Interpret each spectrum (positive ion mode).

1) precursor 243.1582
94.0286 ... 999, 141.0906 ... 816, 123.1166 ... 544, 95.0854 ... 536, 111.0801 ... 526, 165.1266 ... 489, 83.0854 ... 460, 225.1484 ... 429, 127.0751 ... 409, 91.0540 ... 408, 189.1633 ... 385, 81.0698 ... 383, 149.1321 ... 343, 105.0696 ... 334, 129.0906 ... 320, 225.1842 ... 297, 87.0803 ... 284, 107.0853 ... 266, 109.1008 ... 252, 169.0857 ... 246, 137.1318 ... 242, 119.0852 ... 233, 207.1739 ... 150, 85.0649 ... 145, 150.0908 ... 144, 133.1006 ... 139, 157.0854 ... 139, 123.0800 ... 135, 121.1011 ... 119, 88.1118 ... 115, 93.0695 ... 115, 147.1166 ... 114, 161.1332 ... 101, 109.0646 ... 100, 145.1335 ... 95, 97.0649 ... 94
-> Mass differences fit H2O to 225.1484. Small ions: 149.1321 C11H17+, 137.1318 C10H17+, 123.1166 C9H15+, 121.1011 C9H13+, 109.1008 C8H13+, 107.0853 C8H11+, 97.0649 C6H9O+, 95.0854 C7H11+, 93.0695 C7H9+, 88.1118 C5H14N+, 85.0649 C5H9O+, 83.0854 C6H11+, 81.0698 C6H9+. No formula scored well. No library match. Eluted at 3.5 min.

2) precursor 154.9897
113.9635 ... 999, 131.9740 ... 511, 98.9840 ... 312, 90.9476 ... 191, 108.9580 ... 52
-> Reads as inorganic or metal-containing ion. Eluted at 3.6 min.

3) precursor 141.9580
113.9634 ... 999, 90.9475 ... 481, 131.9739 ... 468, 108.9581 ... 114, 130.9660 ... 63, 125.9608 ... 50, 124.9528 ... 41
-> Reads as inorganic or metal-containing ion. Eluted at 3.4 min.

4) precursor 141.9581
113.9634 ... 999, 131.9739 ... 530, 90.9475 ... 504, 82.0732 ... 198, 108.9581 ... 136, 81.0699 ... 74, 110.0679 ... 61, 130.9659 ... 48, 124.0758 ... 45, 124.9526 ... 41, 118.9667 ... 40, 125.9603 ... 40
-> Reads as inorganic or metal-containing ion. Eluted at 3.7 min.

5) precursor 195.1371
109.9584 ... 999, 149.1322 ... 981 <C11H17+ (loss of CH2O2)>, 195.1374 ... 902 <precursor>, 111.0802 ... 894 <C7H11O+ (loss of C5H8O)>, 139.0751 ... 859 <C8H11O2+ (loss of C4H8)>, 109.1009 ... 738 <C8H13+ (loss of C4H6O2)>, 93.0697 ... 672 <C7H9+ (loss of C5H10O2)>, 107.0853 ... 652 <C8H11+ (loss of C4H8O2)>, 135.1164 ... 589 <C10H15+ (loss of C2H4O2)>, 95.0853 ... 502 <C7H11+ (loss of C5H8O2)>, 177.1270 ... 415 <C12H17O+ (loss of H2O)>, 153.9483 ... 310, 81.0698 ... 288 <C6H9+ (loss of C6H10O2)>, 121.1008 ... 269 <C9H13+ (loss of C3H6O2)>, 153.0907 ... 261 <C9H13O2+ (loss of C3H6)>, 159.1163 ... 258 <C12H15+ (loss of 2 H2O)>, 171.9582 ... 250, 137.0956 ... 221 <C9H13O+ (loss of C3H6O)>, 125.0957 ... 205 <C8H13O+ (loss of C4H6O)>, 167.1426 ... 203 <C11H19O+ (loss of CO)>, 136.0472 ... 175, 133.1008 ... 159 <C10H13+ (loss of C2H6O2)>, 97.1011 ... 159 <C7H13+ (loss of C5H6O2)>, 83.0856 ... 143 <C6H11+ (loss of C6H8O2)>, 107.0684 ... 131, 89.0595 ... 120, 79.0543 ... 115 <C6H7+ (loss of C6H12O2)>, 135.0801 ... 112 <C9H11O+ (loss of C3H8O)>, 135.0436 ... 104, 97.0646 ... 99 <C6H9O+ (loss of C6H10O)>, 121.0645 ... 87 <C8H9O+ (loss of C4H10O)>, 123.0802 ... 87 <C8H11O+ (loss of C4H8O)>, 123.1163 ... 85 <C9H15+ (loss of C3H4O2)>, 119.0852 ... 83 <C9H11+ (loss of C3H8O2)>, 91.0543 ... 82 <C7H7+ (loss of C5H12O2)>, 109.0647 ... 45 <C7H9O+ (loss of C5H10O)>
-> Ion C12H19O2+, likely [M+H]+ of C12H18O2; structure open. Eluted at 3.4 min.

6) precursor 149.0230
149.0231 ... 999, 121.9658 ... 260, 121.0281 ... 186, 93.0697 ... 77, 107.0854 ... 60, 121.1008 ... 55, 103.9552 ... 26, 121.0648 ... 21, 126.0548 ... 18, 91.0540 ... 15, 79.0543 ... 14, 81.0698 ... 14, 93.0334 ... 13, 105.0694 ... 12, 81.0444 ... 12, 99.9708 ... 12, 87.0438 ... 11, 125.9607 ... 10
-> Ion formula C8H5O3+; adduct and structure open. A better scan would help confirm this. Eluted at 3.6 min.

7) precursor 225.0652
225.0653 ... 999 <precursor>, 207.0547 ... 749 <C13H7N2O+ (loss of H2O)>, 179.0598 ... 124 <C12H7N2+ (loss of CH2O2)>
-> Likely phenazine-1-carboxylic acid, O=C(O)c1cccc2nc3ccccc3nc12 (C13H8N2O2, [M+H]+). Eluted at 3.3 min.
Chance of each structure for C13H8N2O2 [M+H]+: 0.90 phenazine-1-carboxylic acid, O=C(O)c1cccc2nc3ccccc3nc12 | 0.10 none of these

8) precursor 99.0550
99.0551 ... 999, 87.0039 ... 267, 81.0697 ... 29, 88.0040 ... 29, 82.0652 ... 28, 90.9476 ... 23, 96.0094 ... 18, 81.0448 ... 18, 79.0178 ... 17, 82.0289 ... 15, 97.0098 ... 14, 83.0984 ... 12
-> Ion C4H7N2O+, likely [M+H]+ of C4H6N2O; structure open. Eluted at 3.6 min.

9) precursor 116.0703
88.0756 ... 999 <C4H10NO+ (loss of CO)>, 116.0704 ... 430 <precursor>, 92.9988 ... 158
-> Ion C5H10NO2+, likely [M+H]+ of C5H9NO2; structure open. Eluted at 3.6 min.

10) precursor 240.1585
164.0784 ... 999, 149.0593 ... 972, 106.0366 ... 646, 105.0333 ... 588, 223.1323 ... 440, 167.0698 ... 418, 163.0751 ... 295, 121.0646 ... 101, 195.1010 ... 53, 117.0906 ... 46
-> Ion formula C13H22NO3+; adduct and structure open. A better scan would help confirm this. Some main peaks are unassigned, so the spectrum may be mixed. Eluted at 3.5 min.

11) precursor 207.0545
179.0599 ... 999 <C12H7N2+ (loss of CO)>, 197.0704 ... 324, 207.0547 ... 120 <precursor>, 179.1052 ... 68, 161.1320 ... 58, 133.1009 ... 45, 147.1165 ... 45, 119.0851 ... 41
-> Ion formula C13H7N2O+; adduct and structure open. A better scan would help confirm this. Eluted at 3.4 min.
Chance of each structure: 0.29 phenazine-1-carboxylic acid, O=C(O)c1cccc2nc3ccccc3nc12 as [M+H-H2O]+ | 0.03 3-(diisocyanomethylidene)-2-methylideneinden-1-one, [C-]#[N+]C([N+]#[C-])=C1C(=C)C(=O)c2ccccc21 as [M+H]+ | 0.68 none of these

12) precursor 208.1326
120.0806 ... 999 <C8H10N+ (loss of C4H8O2)>, 84.9597 ... 438, 143.9965 ... 226, 208.1325 ... 195 <precursor>, 102.9701 ... 111, 125.9860 ... 90, 120.9805 ... 57
-> Best ion formula, uncertain: C12H18NO2+. Eluted at 3.5 min.

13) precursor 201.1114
141.0906 ... 999 <C8H13O2+ (loss of C2H4O2)>, 81.0698 ... 612 <C6H9+ (loss of C4H8O4)>, 109.0645 ... 462 <C7H9O+ (loss of C3H8O3)>, 187.0960 ... 114 <C9H15O4+ (loss of CH2)>, 79.0542 ... 66 <C6H7+ (loss of C4H10O4)>, 127.0750 ... 64 <C7H11O2+ (loss of C3H6O2)>, 169.0854 ... 45 <C9H13O3+ (loss of CH4O)>
-> Ion C10H17O4+, likely [M+H]+ of C10H16O4; structure open. Eluted at 3.7 min.
Chance of each structure for C10H16O4 [M+H]+: 0.22 dimethyl cyclohexanedicarboxylate, COC(=O)C1CCC(C(=O)OC)CC1 | 0.06 dimethyl 2-methyl-5-methylidenehexanedioate, C=C(CCC(C)C(=O)OC)C(=O)OC | 0.72 none of these

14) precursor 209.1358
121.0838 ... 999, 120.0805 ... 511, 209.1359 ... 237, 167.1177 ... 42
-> Ion formula C12H18NO2+; adduct and structure open. The selected precursor is its M+1 isotope peak. Eluted at 3.4 min.

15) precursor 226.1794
226.1796 ... 999 <precursor>, 208.0598 ... 758, 180.1742 ... 730 <C12H22N+ (loss of CH2O2)>, 163.1477 ... 329 <C12H19+ (loss of CH5NO2)>, 180.0634 ... 272, 81.0698 ... 211 <C6H9+ (loss of C7H15NO2)>, 83.0854 ... 202 <C6H11+ (loss of C7H13NO2)>, 95.0853 ... 194 <C7H11+ (loss of C6H13NO2)>, 212.0574 ... 172, 107.0853 ... 162 <C8H11+ (loss of C5H13NO2)>, 121.1009 ... 142 <C9H13+ (loss of C4H11NO2)>, 97.1009 ... 129 <C7H13+ (loss of C6H11NO2)>, 184.0626 ... 117, 181.1582 ... 108 <C12H21O+ (loss of CH3NO)>, 208.1689 ... 93 <C13H22NO+ (loss of H2O)>, 93.0697 ... 93 <C7H9+ (loss of C6H15NO2)>, 173.1320 ... 90 <C13H17+ (loss of 2 H2O + NH3)>, 198.1846 ... 84 <C12H24NO+ (loss of CO)>, 124.1117 ... 69 <C8H14N+ (loss of C5H10O2)>, 111.0801 ... 62 <C7H11O+ (loss of C6H13NO)>, 198.0741 ... 58, 97.0646 ... 57 <C6H9O+ (loss of C7H15NO)>, 79.0542 ... 52 <C6H7+ (loss of C7H17NO2)>, 100.0754 ... 52 <C5H10NO+ (loss of C8H14O)>, 138.1273 ... 49 <C9H16N+ (loss of C4H8O2)>, 114.0913 ... 46 <C6H12NO+ (loss of C7H12O)>, 183.0548 ... 44, 135.1166 ... 42 <C10H15+ (loss of C3H9NO2)>, 156.0679 ... 42, 109.1009 ... 42 <C8H13+ (loss of C5H11NO2)>, 110.0961 ... 40 <C7H12N+ (loss of C6H12O2)>, 125.0957 ... 39 <C8H13O+ (loss of C5H11NO)>, 190.1578 ... 38 <C13H20N+ (loss of 2 H2O)>, 131.0852 ... 34 <C10H11+ (loss of C3H13NO2)>, 179.0596 ... 32, 123.1165 ... 31 <C9H15+ (loss of C4H9NO2)>
-> Ion formula C13H24NO2+; adduct and structure open. Eluted at 3.4 min.
Chance of each structure: 0.09 13-amino-13-oxotridecanoic acid, NC(=O)CCCCCCCCCCCC(=O)O as [M+H-H2O]+ (in silico) | 0.03 azacyclotetradecane-2,14-dione, O=C1CCCCCCCCCCCC(=O)N1 as [M+H]+ | 0.03 12-(methylamino)-12-oxododecanoic acid, CNC(=O)CCCCCCCCCCC(=O)O as [M+H-H2O]+ | 0.85 none of these

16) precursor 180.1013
180.1010 ... 999 <precursor>, 152.0703 ... 816 <C8H10NO2+ (loss of C2H4)>, 137.0466 ... 222 <C7H7NO2+•>, 165.0780 ... 207 <C9H11NO2+•>, 116.0014 ... 70, 113.9635 ... 66, 81.0697 ... 62 <C6H9+ (loss of C4H5NO2)>, 120.0436 ... 57 <C7H6NO+ (loss of C3H8O)>
-> [M+H]+ of C10H13NO2; best candidate, uncertain: ethyl 4-(methylamino)benzoate, CCOC(=O)c1ccc(NC)cc1. Class: Benzene and substituted derivatives. Eluted at 3.7 min.
Chance of each structure for C10H13NO2 [M+H]+: 0.52 ethyl 4-(methylamino)benzoate, CCOC(=O)c1ccc(NC)cc1 | 0.48 none of these

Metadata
Source: Homo sapiens
Instrument: Q Exactive
Method: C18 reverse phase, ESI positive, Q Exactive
Clinical group: no disease reported
Material: tooth powder
Extract: methanol-water (1:1)
Study: phase2 1000 teeth
